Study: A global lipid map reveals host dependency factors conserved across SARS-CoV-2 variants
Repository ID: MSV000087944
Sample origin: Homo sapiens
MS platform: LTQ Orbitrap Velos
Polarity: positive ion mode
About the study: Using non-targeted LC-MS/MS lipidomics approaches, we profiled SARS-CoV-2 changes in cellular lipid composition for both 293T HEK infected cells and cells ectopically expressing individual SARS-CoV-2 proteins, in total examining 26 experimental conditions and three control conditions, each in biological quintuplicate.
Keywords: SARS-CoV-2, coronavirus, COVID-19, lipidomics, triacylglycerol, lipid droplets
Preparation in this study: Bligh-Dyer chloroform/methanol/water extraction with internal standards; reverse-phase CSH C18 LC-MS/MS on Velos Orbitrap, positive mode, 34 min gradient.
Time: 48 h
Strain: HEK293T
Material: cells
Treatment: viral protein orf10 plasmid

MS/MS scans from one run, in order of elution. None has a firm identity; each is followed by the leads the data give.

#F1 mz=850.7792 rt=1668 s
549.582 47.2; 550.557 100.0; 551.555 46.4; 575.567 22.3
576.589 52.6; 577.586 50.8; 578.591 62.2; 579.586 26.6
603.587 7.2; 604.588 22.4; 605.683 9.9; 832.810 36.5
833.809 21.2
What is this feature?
Best ion formula, uncertain: C53H102NO6+. What was isolated is the M+2 isotope of that ion.

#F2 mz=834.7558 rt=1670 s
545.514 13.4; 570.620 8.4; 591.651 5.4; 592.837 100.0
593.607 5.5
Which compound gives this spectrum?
Best ion formula, uncertain: C52H100NO6+. A better scan would help confirm this. Much of the strong signal is not assigned to this ion.

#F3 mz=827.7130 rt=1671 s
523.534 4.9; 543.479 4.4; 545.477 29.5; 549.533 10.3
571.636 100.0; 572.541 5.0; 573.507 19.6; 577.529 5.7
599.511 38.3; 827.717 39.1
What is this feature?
Best ion formula, uncertain: C51H96NaO6+. A better scan would help confirm this.

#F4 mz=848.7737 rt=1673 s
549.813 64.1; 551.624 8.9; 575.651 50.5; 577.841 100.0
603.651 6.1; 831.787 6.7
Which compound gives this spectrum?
Best ion formula, uncertain: C53H102NO6+. Much of the strong signal is not assigned to this ion.

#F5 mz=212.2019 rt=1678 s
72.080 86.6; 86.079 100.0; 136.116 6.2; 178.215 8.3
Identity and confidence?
Best ion formula, uncertain: C13H26NO+. A better scan would help confirm this. Much of the strong signal is not assigned to this ion.

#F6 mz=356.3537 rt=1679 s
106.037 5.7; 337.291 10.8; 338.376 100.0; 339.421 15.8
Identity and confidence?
The ion is C22H46NO2+. Much of the strong signal is not assigned to this ion.

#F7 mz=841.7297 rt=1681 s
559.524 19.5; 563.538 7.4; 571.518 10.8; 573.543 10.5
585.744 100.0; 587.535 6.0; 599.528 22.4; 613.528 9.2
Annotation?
The ion is C52H98NaO6+. A better scan would help confirm this. Much of the strong signal is not assigned to this ion.

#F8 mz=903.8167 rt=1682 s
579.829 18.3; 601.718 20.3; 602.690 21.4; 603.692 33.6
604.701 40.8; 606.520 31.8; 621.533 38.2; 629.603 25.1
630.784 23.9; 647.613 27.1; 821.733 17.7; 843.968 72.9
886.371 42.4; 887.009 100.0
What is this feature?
Best ion formula, uncertain: C56H107N2O6+. Another ion of the same compound would help confirm this.
